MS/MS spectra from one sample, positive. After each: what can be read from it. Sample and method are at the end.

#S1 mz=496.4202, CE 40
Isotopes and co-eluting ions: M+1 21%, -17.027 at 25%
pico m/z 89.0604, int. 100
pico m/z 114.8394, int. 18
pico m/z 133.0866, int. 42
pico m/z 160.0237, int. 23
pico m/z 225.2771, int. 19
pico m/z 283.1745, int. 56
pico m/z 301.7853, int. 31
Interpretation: Tentative composition C26H58NO7+. The call may need more than this one scan. Elutes at 5.9 min.

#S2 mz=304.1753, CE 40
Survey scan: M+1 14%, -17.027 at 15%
pico m/z 69.0345, int. 10 C4H5O+ (piece *C(=O)C(=C)C)
pico m/z 91.0550, int. 5 C7H7+
pico m/z 113.0602, int. 100 C6H9O2+ (piece *CCOC(=O)C(=C)C)
Interpretation: [M+NH4]+ of C14H22O6, probably C=C(C)C(=O)OCCOCCOCCOC(=O)C(=C)C. Likely class: Carboxylic acids and derivatives. Elutes at 5.9 min.
Candidates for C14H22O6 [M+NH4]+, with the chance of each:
C=C(C)C(=O)OCCOCCOCCOC(=O)C(=C)C, p=0.74
other, p=0.26

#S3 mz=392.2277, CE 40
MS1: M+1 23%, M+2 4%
pico m/z 69.0344, int. 14 C4H5O+
pico m/z 113.0602, int. 100 C6H9O2+
Interpretation: Tentatively C=C(C)C(=O)OCCOCCOCCOCCOCCOC(=O)C(=C)C or a related isomer (C18H30O8, [M+NH4]+). Elutes at 5.9 min.
Candidates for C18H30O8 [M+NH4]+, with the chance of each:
C=C(C)C(=O)OCCOCCOCCOCCOCCOC(=O)C(=C)C, p=0.37
other, p=0.63

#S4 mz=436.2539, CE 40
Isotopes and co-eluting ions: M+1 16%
pico m/z 69.0343, int. 10 C4H5O+
pico m/z 113.0603, int. 100 C6H9O2+
pico m/z 301.7784, int. 6
Interpretation: Tentatively C=C(C)C(=O)OCCOCCOCCOCCOCCOCCOC(=O)C(=C)C (C20H34O9, [M+NH4]+). Likely class: Carboxylic acids and derivatives. Elutes at 6.0 min.
Candidates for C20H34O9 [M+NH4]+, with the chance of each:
C=C(C)C(=O)OCCOCCOCCOCCOCCOCCOC(=O)C(=C)C, p=0.68
other, p=0.32

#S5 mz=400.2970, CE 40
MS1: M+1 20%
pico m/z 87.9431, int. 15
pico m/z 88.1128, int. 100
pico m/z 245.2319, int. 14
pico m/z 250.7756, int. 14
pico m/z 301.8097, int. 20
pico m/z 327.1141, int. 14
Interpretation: Low-mass fragments fit 88.1128 C5H14N+. Candidate ion formulas, none certain: C22H43NO3P+ (score 0.12, explains 34%). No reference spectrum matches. Elutes at 5.9 min.

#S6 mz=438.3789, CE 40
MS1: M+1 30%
pico m/z 60.0819, int. 16
pico m/z 85.0297, int. 16 C4H5O2+
pico m/z 89.0607, int. 100
pico m/z 102.1282, int. 98
pico m/z 133.0862, int. 51
pico m/z 239.1492, int. 79
pico m/z 301.8081, int. 44
Interpretation: Tentative composition C23H52NO6+. Likely class: Organooxygen compounds. Elutes at 5.9 min.

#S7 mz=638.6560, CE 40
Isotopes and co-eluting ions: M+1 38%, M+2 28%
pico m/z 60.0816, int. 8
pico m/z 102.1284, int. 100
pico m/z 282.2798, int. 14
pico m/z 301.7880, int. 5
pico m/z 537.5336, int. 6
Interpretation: Low-mass fragments fit 102.1284 C6H16N+, 60.0816 C3H10N+. Candidate ion formulas, none certain: C40H84N3O2+ (score 0.33, explains 67%). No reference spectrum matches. Elutes at 6.1 min.

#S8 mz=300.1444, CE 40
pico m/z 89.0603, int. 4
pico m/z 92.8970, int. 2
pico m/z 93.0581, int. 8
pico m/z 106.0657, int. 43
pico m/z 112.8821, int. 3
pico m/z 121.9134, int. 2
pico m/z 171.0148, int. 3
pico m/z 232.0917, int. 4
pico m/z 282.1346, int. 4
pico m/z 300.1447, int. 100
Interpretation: Candidate ion formulas, none certain: C14H22NO6+ (score 0.90, explains 62%). If right, neutral C14H21NO6, [M+H]+. If C14H22NO6+: peaks explained: 282.1346 C14H20NO5+, 106.0657 C7H8N+, 89.0603 C4H9O2+. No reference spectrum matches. Elutes at 5.9 min.

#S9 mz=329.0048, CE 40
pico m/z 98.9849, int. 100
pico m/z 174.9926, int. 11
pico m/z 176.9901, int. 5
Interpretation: Tentative composition C9H19Cl3O4P+. What was isolated is the M+2 isotope of that ion. Elutes at 6.1 min.

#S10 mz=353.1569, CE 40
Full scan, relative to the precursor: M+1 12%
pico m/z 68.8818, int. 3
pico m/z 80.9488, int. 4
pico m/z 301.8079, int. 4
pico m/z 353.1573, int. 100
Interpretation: Ion formula C16H26NaO7+; adduct and structure open. This ion alone may not settle the call. Elutes at 5.9 min.

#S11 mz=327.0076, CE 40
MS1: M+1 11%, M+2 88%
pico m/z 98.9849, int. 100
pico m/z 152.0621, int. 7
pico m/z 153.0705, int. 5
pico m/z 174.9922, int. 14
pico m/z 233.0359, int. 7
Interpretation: Tentative composition C9H19Cl3O4P+. Elutes at 6.0 min.

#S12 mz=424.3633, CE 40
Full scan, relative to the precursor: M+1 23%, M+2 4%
pico m/z 88.1129, int. 100
pico m/z 89.0604, int. 17
pico m/z 107.9677, int. 6
pico m/z 239.1497, int. 18 C10H23O6+
pico m/z 301.7993, int. 17
pico m/z 339.1540, int. 6
Interpretation: Tentative composition C22H50NO6+. Elutes at 5.9 min.

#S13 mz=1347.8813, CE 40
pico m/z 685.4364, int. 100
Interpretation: Ion formula C84H126NaO8P2+; adduct and structure open. This ion alone may not settle the call. Much of the strong signal is not assigned to this ion. Elutes at 6.1 min.

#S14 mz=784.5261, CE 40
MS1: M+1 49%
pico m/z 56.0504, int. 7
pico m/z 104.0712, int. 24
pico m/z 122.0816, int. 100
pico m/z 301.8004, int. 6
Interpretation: Low-mass fragments fit 122.0816 C4H12NO3+, 104.0712 C4H10NO2+, 56.0504 C3H6N+. No confident formula. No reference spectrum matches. Elutes at 6.0 min.

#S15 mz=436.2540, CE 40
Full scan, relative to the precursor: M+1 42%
pico m/z 69.0344, int. 9 C4H5O+
pico m/z 113.0603, int. 100 C6H9O2+
Interpretation: C20H38NO9+; most likely C20H34O9 as [M+NH4]+. No structure assigned. Elutes at 6.1 min.
Candidates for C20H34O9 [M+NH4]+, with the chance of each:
C=C(C)C(=O)OCCOCCOCCOCCOCCOCCOC(=O)C(=C)C, p=0.57
other, p=0.43

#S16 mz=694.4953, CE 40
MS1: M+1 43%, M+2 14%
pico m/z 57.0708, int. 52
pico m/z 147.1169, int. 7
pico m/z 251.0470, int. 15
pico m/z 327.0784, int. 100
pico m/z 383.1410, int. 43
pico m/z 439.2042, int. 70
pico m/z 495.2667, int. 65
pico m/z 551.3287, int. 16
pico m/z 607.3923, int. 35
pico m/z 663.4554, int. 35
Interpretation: Precursor loses CH5N to 663.4554. Low-mass fragments fit 57.0708 C4H9+. No confident formula. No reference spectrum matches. Elutes at 6.0 min.

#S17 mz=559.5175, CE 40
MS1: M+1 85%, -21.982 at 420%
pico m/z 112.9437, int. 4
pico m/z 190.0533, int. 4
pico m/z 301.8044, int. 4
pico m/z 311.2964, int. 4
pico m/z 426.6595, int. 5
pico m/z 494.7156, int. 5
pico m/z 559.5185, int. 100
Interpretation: Reads as inorganic or metal-containing ion. Elutes at 6.1 min.

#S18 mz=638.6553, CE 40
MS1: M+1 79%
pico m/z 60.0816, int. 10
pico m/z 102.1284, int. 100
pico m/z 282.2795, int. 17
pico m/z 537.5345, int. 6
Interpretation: Low-mass fragments fit 102.1284 C6H16N+, 60.0816 C3H10N+. Candidate ion formulas, none certain: C40H84N3O2+ (score 0.20, explains 46%). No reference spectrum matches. Elutes at 6.0 min.

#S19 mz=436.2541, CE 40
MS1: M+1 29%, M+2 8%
pico m/z 69.0343, int. 13 C4H5O+
pico m/z 113.0602, int. 100 C6H9O2+
Interpretation: Tentatively C=C(C)C(=O)OCCOCCOCCOCCOCCOCCOC(=O)C(=C)C (C20H34O9, [M+NH4]+). Likely class: Carboxylic acids and derivatives. Elutes at 5.9 min.
Candidates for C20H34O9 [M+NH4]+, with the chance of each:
C=C(C)C(=O)OCCOCCOCCOCCOCCOCCOC(=O)C(=C)C, p=0.68
other, p=0.32

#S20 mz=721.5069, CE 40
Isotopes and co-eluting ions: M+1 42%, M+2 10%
pico m/z 59.0613, int. 100 C2H7N2+
pico m/z 184.0737, int. 6 C5H15NO4P+
Interpretation: Tentative composition C44H70N2O4P+. This ion alone may not settle the call. Elutes at 6.0 min.

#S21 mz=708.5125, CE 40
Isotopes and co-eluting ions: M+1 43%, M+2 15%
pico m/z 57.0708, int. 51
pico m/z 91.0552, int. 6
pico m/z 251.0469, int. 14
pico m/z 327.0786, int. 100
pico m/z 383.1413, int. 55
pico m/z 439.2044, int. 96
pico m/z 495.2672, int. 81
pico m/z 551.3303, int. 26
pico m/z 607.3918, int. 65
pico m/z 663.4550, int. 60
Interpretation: Low-mass fragments fit 91.0552 C7H7+, 57.0708 C4H9+. No confident formula. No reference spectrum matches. Elutes at 6.0 min.

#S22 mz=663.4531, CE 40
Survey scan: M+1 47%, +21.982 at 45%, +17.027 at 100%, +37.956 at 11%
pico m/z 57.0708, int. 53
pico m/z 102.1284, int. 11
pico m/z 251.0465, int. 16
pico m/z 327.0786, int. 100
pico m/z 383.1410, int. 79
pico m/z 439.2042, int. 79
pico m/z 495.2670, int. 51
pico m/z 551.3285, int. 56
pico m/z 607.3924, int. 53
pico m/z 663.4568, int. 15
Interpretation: Low-mass fragments fit 102.1284 C6H16N+, 57.0708 C4H9+. Candidate ion formulas, none certain: C44H59N2O3+ (score 0.18, explains 90%). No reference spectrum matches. Elutes at 6.0 min.

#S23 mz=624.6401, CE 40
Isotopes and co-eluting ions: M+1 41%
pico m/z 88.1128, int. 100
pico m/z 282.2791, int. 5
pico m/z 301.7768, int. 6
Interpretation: Low-mass fragments fit 88.1128 C5H14N+. Candidate ion formulas, none certain: C39H82N3O2+ (score 0.22, explains 53%). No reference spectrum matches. Elutes at 6.1 min.

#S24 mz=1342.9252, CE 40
pico m/z 251.0473, int. 6 C12H12O4P+
pico m/z 327.0783, int. 54 C11H21O7P2+
pico m/z 383.1410, int. 24 C15H29O7P2+
pico m/z 439.2037, int. 44 C19H37O7P2+
pico m/z 495.2666, int. 72 C23H45O7P2+
pico m/z 551.3296, int. 12
pico m/z 607.3918, int. 31
pico m/z 663.4545, int. 100
Interpretation: Tentative composition C84H130NO8P2+. Likely class: Organic phosphoric acids and derivatives. This ion alone may not settle the call. Elutes at 6.0 min.

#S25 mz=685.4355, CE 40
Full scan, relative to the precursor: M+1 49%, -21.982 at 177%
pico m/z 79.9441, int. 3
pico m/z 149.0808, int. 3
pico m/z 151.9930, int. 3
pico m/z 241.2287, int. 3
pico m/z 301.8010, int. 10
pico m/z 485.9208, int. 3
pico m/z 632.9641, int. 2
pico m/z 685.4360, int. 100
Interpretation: Ion formula C42H63NaO4P+; adduct and structure open. This ion alone may not settle the call. Elutes at 6.0 min.

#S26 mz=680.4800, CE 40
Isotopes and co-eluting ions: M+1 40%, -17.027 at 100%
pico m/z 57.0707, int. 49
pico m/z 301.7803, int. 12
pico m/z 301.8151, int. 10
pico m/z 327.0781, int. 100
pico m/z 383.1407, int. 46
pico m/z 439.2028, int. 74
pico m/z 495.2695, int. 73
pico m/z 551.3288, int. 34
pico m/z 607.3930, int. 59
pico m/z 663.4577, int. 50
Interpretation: Tentative composition C42H67NO4P+. This scan alone may not settle the call. Elutes at 6.0 min.

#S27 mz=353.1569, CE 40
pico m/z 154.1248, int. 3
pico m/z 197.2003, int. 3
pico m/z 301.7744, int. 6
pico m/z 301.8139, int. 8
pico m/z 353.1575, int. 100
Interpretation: Ion formula C16H26NaO7+; adduct and structure open. This ion alone may not settle the call. Elutes at 6.1 min.

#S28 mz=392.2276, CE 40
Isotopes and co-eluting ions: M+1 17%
pico m/z 69.0344, int. 13 C4H5O+
pico m/z 113.0602, int. 100 C6H9O2+
pico m/z 301.7837, int. 6
Interpretation: Tentatively C=C(C)C(=O)OCCOCCOCCOCCOCCOC(=O)C(=C)C or a related isomer (C18H30O8, [M+NH4]+). Elutes at 6.0 min.
Candidates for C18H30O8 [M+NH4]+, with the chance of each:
C=C(C)C(=O)OCCOCCOCCOCCOCCOC(=O)C(=C)C, p=0.37
other, p=0.63

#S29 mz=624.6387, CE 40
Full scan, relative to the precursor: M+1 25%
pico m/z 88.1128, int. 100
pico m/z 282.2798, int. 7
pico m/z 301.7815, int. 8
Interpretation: Low-mass fragments fit 88.1128 C5H14N+. Candidate ion formulas, none certain: C39H82N3O2+ (score 0.10, explains 55%). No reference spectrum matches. Elutes at 6.0 min.

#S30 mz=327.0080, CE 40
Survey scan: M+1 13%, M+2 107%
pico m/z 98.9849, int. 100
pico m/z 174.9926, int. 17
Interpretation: Tentative composition C9H19Cl3O4P+. Elutes at 5.9 min.

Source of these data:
Instrument: Thermo Q Exactive HF hybrid Orbitrap
Sample: run type: blank
Dataset: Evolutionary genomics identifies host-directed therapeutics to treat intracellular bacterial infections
